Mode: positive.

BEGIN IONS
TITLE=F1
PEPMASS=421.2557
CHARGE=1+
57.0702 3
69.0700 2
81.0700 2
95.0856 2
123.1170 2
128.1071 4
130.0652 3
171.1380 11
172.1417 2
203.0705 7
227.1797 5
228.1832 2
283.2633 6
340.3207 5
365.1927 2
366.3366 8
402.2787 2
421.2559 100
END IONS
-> Losses from the precursor: C4H8 to 365.1927. Small ions: 171.1380 C10H19O2+, 130.0652 C9H8N+, 128.1071 C7H14NO+, 123.1170 C9H15+, 95.0856 C7H11+, 81.0700 C6H9+, 69.0700 C5H9+, 57.0702 C4H9+. Often a marker: 130.0652 (indole methylene); isomers are possible. Observed at 8.1 min.

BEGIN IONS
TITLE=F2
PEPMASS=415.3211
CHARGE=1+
58.0654 19
69.0700 14 C5H9+
107.0855 8 C8H11+
109.1012 9 C8H13+
119.0856 35 C9H11+
121.1012 13 C9H13+
133.1013 7 C10H13+
147.1168 11 C11H15+
157.1012 18 C12H13+
159.1169 11 C12H15+
175.1119 7 C12H15O+
253.1951 57 C19H25+
254.1985 8
271.2057 100 C19H27O+
272.2091 14
312.1706 10
398.2688 7
415.3205 40 C27H43O3+ precursor
END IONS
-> [M+H]+ of C27H42O3; probably diosgenin, CC1CCC2(OC1)OC1CC3C4CC=C5CC(O)CCC5(C)C4CCC3(C)C1C2C or a near isomer. (p = 0.76). Observed at 8.2 min.
Possible structures for C27H42O3 [M+H]+ (probability): 0.22 diosgenin, CC1CCC2(OC1)OC1CC3C4CC=C5CC(O)CCC5(C)C4CCC3(C)C1C2C | 0.07 CC1CCC2(OC1)OC1CC3C4CC(O)C5CC=CCC5(C)C4CCC3(C)C1C2C | 0.04 Pseudodiosgenin, CC1=C(CCC(C)CO)OC2CC3C4CC=C5CC(O)CCC5(C)C4CCC3(C)C12 | 0.67 not listed

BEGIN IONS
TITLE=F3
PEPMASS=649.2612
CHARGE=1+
57.0338 3 C3H5O+
95.0855 1 C7H11+
115.0365 2 C3H8NaO3+
149.0234 14 C8H5O3+
205.0497 5 C11H9O4+
223.0604 3 C11H11O5+
245.0422 8 C11H10NaO5+
263.0527 18 C11H12NaO6+
279.0863 3 C14H15O6+
393.0587 3 C19H14NaO8+
411.0686 12 C19H16NaO9+
412.0709 1
427.1024 3 C22H19O9+
427.2085 2 C23H32NaO6+
483.2360 1 C26H36NaO7+
501.2457 6 C26H38NaO8+
502.2501 1
649.2612 100 C34H42NaO11+ precursor
END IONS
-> C34H42NaO11+; most likely C34H42O11 as [M+Na]+. No structure assigned. (p = 0.78). Observed at 8.2 min.

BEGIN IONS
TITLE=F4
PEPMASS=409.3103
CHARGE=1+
55.0546 12 C4H7+
57.0702 20 C4H9+
62.0603 55
69.0700 48 C5H9+
71.0492 19 C4H7O+
81.0700 11 C6H9+
83.0856 25 C6H11+
95.0856 11 C7H11+
154.0501 11
156.1385 10
173.0962 17 C12H13O+
191.1068 16 C12H15O2+
267.1744 52 C19H23O+
285.1848 14 C19H25O2+
311.2943 51
328.3212 35
391.2993 13 C28H39O+ (H2O lost)
409.3100 100 C28H41O2+ precursor
END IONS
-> The ion is C28H41O2+. (p = 0.97). Observed at 8.3 min.

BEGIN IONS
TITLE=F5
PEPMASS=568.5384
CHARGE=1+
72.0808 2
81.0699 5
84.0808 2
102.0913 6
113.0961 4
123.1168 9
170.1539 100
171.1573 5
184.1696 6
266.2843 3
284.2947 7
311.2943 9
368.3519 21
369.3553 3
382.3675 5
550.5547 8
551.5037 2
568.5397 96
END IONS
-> Small ions: 170.1539 C10H20NO+, 123.1168 C9H15+, 102.0913 C5H12NO+. Observed at 8.4 min.

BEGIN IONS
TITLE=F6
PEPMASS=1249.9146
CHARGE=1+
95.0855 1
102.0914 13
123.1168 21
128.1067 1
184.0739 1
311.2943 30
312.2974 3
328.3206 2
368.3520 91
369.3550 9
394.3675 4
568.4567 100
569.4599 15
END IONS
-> Small ions: 123.1168 C9H15+, 102.0914 C5H12NO+. Observed at 8.1 min.

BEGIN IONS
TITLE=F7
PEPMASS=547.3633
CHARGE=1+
68.9972 2
105.0699 2
119.0855 4
133.0647 3
137.0961 4
151.0753 14 C9H11O2+
161.0598 4
165.0910 33 C10H13O2+
166.0943 1
167.0338 2
167.0702 2
175.0753 7 C11H11O2+
179.0703 3
193.0859 100 C11H13O3+
194.0893 5
209.0808 4 C11H13O4+
210.0841 2
547.3627 3 C32H51O7+ precursor
END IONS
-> Best ion formula, uncertain: C32H51O7+. (p = 0.81). Observed at 8.4 min.

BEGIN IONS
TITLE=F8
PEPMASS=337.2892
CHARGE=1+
67.0544 17 C5H7+
69.0700 19 C5H9+
81.0699 34 C6H9+
83.0855 13 C6H11+
95.0855 34 C7H11+
107.0856 15 C8H11+
109.1012 23 C8H13+
119.0856 12 C9H11+
121.1012 14 C9H13+
123.1168 19 C9H15+
133.1013 16 C10H13+
147.1168 16 C11H15+
159.1168 13 C12H15+
161.1324 14 C12H17+
199.1482 16 C15H19+
213.1639 19 C16H21+
215.1795 18 C16H23+
337.2895 100 C25H37+ precursor
END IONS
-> Best ion formula, uncertain: C25H37+. (p = 0.77). Observed at 8.2 min.

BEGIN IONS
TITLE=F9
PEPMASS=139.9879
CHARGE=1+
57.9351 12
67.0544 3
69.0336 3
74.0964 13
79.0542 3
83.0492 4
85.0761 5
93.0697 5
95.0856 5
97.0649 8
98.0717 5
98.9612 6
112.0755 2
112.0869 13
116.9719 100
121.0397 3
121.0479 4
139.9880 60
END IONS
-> Unassigned. Observed at 8.4 min.

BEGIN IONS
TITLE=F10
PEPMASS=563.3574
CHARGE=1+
62.0603 1
69.0336 1
81.0700 1
95.0856 1
125.0234 3
141.0547 4
167.0339 21 C8H7O4+
167.0703 16 C9H11O3+
177.0546 3
183.0651 1
191.0704 4 C11H11O3+
209.0809 100 C11H13O4+
210.0842 6
282.2789 2
308.2949 3
337.2739 2
545.3480 4 C32H49O7+ (H2O lost)
546.3527 1
END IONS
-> Best ion formula, uncertain: C32H51O8+. (p = 0.60). Observed at 8.3 min.

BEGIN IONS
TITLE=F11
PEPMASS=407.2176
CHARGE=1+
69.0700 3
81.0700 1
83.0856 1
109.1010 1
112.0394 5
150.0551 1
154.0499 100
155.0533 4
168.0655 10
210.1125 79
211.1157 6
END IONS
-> Tentative formulas, best first: C21H31N2O6+ 0.71. Assuming C21H31N2O6+: peaks explained: 210.1125 C11H16NO3+, 168.0655 C8H10NO3+, 154.0499 C7H8NO3+, 112.0394 C5H6NO2+. Observed at 8.4 min.

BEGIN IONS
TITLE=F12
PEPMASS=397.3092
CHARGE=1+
69.0700 16 C5H9+
81.0699 18 C6H9+
95.0856 20 C7H11+
107.0856 12 C8H11+
109.1014 16 C8H13+
119.0856 29 C9H11+
121.1013 12 C9H13+
123.1169 24 C9H15+
135.1169 12 C10H15+
147.1169 16 C11H15+
159.1169 26 C12H15+
161.1325 14 C12H17+
213.1639 12 C16H21+
337.2890 100 C25H37+ (C2H4O2 lost)
338.2925 17
352.3588 11
355.2992 18 C25H39O+ (C2H2O lost)
397.3106 19 C27H41O2+ precursor
END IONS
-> Best ion formula, uncertain: C27H41O2+. This scan alone may not settle the call. (p = 0.88). Observed at 8.1 min.
Possible structures (probability): 0.13 diosgenin, CC1CCC2(OC1)OC1CC3C4CC=C5CC(O)CCC5(C)C4CCC3(C)C1C2C as [M+H-H2O]+ | 0.03 CC1CCC2(OC1)OC1CC3C4CC=C5CC=CCC5(C)C4CCC3(C)C1C2C as [M+H]+ (in silico) | 0.84 not listed

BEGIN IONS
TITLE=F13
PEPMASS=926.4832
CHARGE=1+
107.0491 12 C7H7O+
121.0648 2
133.0648 8 C9H9O+
135.0804 100 C9H11O+
136.0838 4
145.0647 2
147.0804 5 C10H11O+
161.0960 9 C11H13O+
173.0961 22 C12H13O+
189.0909 2
191.1066 81 C12H15O2+
192.1100 5
267.1378 3
323.1639 3
325.1795 10 C21H25O3+
419.2212 5 C27H31O4+
457.2368 3
475.2475 5 C30H35O5+
END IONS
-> [M+NH4]+ of C57H64O10; best candidate, uncertain: CC(C)(c1ccc(OCC(O)COc2ccc(C(C)(C)c3ccc(OCC4CO4)cc3)cc2)cc1)c1ccc(OCC(O)COc2ccc(C(C)(C)c3ccc(OCC4CO4)cc3)cc2)cc1. Likely class: Benzene and substituted derivatives. (p = 0.65). Observed at 8.3 min.
Possible structures for C57H64O10 [M+NH4]+ (probability): 0.65 CC(C)(c1ccc(OCC(O)COc2ccc(C(C)(C)c3ccc(OCC4CO4)cc3)cc2)cc1)c1ccc(OCC(O)COc2ccc(C(C)(C)c3ccc(OCC4CO4)cc3)cc2)cc1 | 0.35 not listed

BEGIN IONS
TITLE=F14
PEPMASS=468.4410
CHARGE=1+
57.0702 3 C4H9+
62.0603 16 C2H8NO+
81.0699 3 C6H9+
83.0855 2
84.0808 3 C5H10N+
85.0648 6 C5H9O+
95.0855 1
102.0914 17 C5H12NO+
123.1168 5 C9H15+
184.1696 2
311.2943 39 C20H39O2+
312.2975 5
328.3210 9 C20H42NO2+
329.3235 1
368.3520 65 C23H46NO2+
369.3553 10
412.3782 1
468.4409 100 C29H58NO3+ precursor
END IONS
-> [M+H]+ of C29H57NO3; probably CCCCCCCCCCCCCCCCCC(=O)OCCN1C(C)(C)CC(O)CC1(C)C or a near isomer. Likely class: Fatty Acyls. (p = 0.71). Observed at 8.2 min.
Possible structures for C29H57NO3 [M+H]+ (probability): 0.71 CCCCCCCCCCCCCCCCCC(=O)OCCN1C(C)(C)CC(O)CC1(C)C | 0.29 not listed

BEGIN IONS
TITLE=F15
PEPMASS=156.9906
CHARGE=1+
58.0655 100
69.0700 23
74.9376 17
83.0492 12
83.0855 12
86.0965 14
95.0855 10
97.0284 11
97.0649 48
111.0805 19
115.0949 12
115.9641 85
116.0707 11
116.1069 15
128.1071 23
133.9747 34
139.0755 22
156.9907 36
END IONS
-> No annotation. Observed at 8.2 min.

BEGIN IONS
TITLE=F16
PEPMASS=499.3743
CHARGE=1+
60.0455 8
162.1277 4 C11H16N+
163.1117 12 C11H15O+
177.0884 8
181.1224 5 C11H17O2+
190.1227 20 C12H16NO+
195.0635 4
208.1333 14 C12H18NO2+
209.1176 4 C12H17O3+
218.1173 8 C13H16NO2+
236.1281 62 C13H18NO3+
237.1323 4
242.2476 4 C15H32NO+
254.1387 100 C13H20NO4+
255.1421 8
282.2790 4 C18H36NO+
300.2897 5 C18H38NO2+
310.2013 26 C17H28NO4+
END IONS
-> Best ion formula, uncertain: C27H51N2O6+. (p = 0.61). Observed at 8.3 min.

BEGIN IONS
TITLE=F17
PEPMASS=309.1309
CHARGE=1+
55.0546 2 C4H7+
57.0702 2 C4H9+
67.0544 3 C5H7+
69.0701 5 C5H9+
81.0699 7 C6H9+
83.0856 5 C6H11+
93.0700 2 C7H9+
95.0856 7 C7H11+
97.1013 4 C7H13+
107.0855 2 C8H11+
109.1013 4 C8H13+
121.1013 2 C9H13+
123.1169 3 C9H15+
135.1169 2 C10H15+
273.2575 2
291.1938 3
291.2680 5
309.1309 100 C14H22NaO6+ precursor
END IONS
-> Best ion formula, uncertain: C14H22NaO6+. (p = 0.56). Observed at 8.2 min.

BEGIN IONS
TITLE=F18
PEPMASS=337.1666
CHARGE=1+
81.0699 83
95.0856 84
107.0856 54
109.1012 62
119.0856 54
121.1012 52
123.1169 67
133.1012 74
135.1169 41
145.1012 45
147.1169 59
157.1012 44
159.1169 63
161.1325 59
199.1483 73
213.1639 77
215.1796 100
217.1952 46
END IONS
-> Tentative formulas, best first: C18H26ClN2O2+ 0.20. Small ions: 161.1325 C12H17+, 159.1169 C12H15+, 157.1012 C12H13+, 147.1169 C11H15+, 145.1012 C11H13+, 135.1169 C10H15+, 133.1012 C10H13+, 123.1169 C9H15+, 121.1012 C9H13+, 119.0856 C9H11+, 109.1012 C8H13+, 107.0856 C8H11+, 95.0856 C7H11+, 81.0699 C6H9+. Observed at 8.1 min.

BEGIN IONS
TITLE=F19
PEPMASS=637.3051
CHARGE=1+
57.0702 23 C4H9+
83.0491 15 C5H7O+
147.1168 19 C11H15+
177.0882 4
207.0986 3
239.0468 10 C11H12O4P+
337.0234 58 C11H15O8P2+
338.0264 4
393.0860 32 C15H23O8P2+
394.0897 3
413.0549 3
469.1171 15 C21H27O8P2+
470.1206 3
525.1801 49 C25H35O8P2+
526.1839 8
581.2423 100 C29H43O8P2+ (C4H8 lost)
582.2455 19
637.3045 42 C33H51O8P2+ precursor
END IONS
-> Best ion formula, uncertain: C33H51O8P2+. (p = 0.58). Observed at 8.3 min.
Possible structures for C33H50O8P2 [M+H]+ (probability): 0.47 CC(C)(C)c1ccc(OP2(=O)OCC3(CO2)COP(=O)(Oc2ccc(C(C)(C)C)cc2C(C)(C)C)OC3)c(C(C)(C)C)c1 | 0.53 not listed

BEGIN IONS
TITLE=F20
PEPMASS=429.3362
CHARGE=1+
57.0702 19 C4H9+
69.0700 100 C5H9+
81.0700 13 C6H9+
83.0856 33 C6H11+
95.0855 14 C7H11+
107.0856 11 C8H11+
125.1326 17 C9H17+
133.1013 13 C10H13+
145.1012 13 C11H13+
147.1169 13 C11H15+
161.1325 12 C12H17+
170.1176 16
182.1177 15
213.1637 12 C16H21+
214.1075 55
393.3151 15 C28H41O+ (2 H2O lost)
411.3260 20 C28H43O2+ (H2O lost)
412.2842 48
END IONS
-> C28H45O3+; most likely C28H44O3 as [M+H]+. No structure assigned. (p = 0.76). Observed at 8.1 min.
Possible structures for C28H44O3 [M+H]+ (probability): 0.16 Ergosterol peroxide, CC(C)C(C)C=CC(C)C1CCC2C1(C)CCC1C23C=CC2(CC(O)CCC12C)OO3 | 0.06 3beta,5alpha-dihydroxyergosta-7,22-dien-6-one, CC(C)C(C)C=CC(C)C1CCC2C3=CC(=O)C4(O)CC(O)CCC4(C)C3CCC21C | 0.78 not listed

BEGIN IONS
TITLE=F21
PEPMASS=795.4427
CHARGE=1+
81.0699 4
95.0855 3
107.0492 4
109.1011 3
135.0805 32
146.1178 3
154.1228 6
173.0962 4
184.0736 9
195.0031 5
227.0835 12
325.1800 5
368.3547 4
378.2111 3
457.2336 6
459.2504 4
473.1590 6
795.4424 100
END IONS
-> Small ions: 154.1228 C9H16NO+, 146.1178 C7H16NO2+, 135.0805 C9H11O+, 109.1011 C8H13+, 107.0492 C7H7O+, 95.0855 C7H11+, 81.0699 C6H9+. Observed at 8.3 min.

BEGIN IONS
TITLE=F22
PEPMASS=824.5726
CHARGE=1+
67.0543 1
69.0337 2
69.0701 2
81.0700 2
83.0492 2
83.0856 2
87.0441 5 C4H7O2+
89.0597 11 C4H9O2+
95.0855 2
97.1014 2
99.0442 5 C5H7O2+
111.0441 4
133.0860 7 C6H13O3+
155.0704 3
177.1122 2
309.2788 100 C20H37O2+
310.2823 14
419.1761 3
END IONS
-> Best ion formula, uncertain: C42H82NO14+. (p = 0.60). Observed at 8.3 min.

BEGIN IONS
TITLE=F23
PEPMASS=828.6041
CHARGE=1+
59.0494 4
67.0544 3
69.0700 4
81.0700 4 C6H9+
83.0855 4
87.0441 3
89.0597 24 C4H9O2+
95.0856 4 C7H11+
97.1013 3
133.0860 16 C6H13O3+
177.1121 5 C8H17O4+
184.0735 5
262.2530 10 C18H32N+
263.2569 6
309.2787 100 C20H37O2+
310.2821 12
353.3050 3
629.6061 3
END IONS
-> Tentatively CCCCCCCCC=CCCCCCCCC(=O)OCCOCCOCCOCCOCCOCCOCCOCCOCCOCCOCCOCCO or a related isomer (C42H82O14, [M+NH4]+). (p = 0.67). Observed at 8.4 min.
Possible structures for C42H82O14 [M+NH4]+ (probability): 0.67 CCCCCCCCC=CCCCCCCCC(=O)OCCOCCOCCOCCOCCOCCOCCOCCOCCOCCOCCOCCO | 0.33 not listed

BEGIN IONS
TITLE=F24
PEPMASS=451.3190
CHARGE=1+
57.0702 10 C4H9+
69.0700 6 C5H9+
71.0856 9 C5H11+
81.0699 7 C6H9+
83.0856 3 C6H11+
85.1012 6 C6H13+
89.0597 33
102.0913 4
111.0805 8 C7H11O+
123.1169 8 C9H15+
133.0860 15
150.0652 9
239.1489 8
311.2944 11 C20H39O2+
312.2982 3
368.3517 8
435.3682 10
451.3176 100 C28H44NaO3+ precursor
END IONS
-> C28H44NaO3+; most likely C28H44O3 as [M+Na]+. No structure assigned. (p = 0.78). Observed at 8.1 min.

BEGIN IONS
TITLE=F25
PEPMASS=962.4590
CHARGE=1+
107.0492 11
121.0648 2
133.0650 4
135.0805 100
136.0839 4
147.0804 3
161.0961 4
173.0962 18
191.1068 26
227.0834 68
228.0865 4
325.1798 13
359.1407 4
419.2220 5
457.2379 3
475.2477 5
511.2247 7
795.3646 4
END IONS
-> Small ions: 135.0805 C9H11O+, 107.0492 C7H7O+. Observed at 8.2 min.

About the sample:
Organism or sample type: Alternaria
Acquired on: Q Exactive
Sample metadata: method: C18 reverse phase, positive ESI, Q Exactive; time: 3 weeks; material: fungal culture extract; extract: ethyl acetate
Project: Chemical and Genetic Fungal Diversity
Repository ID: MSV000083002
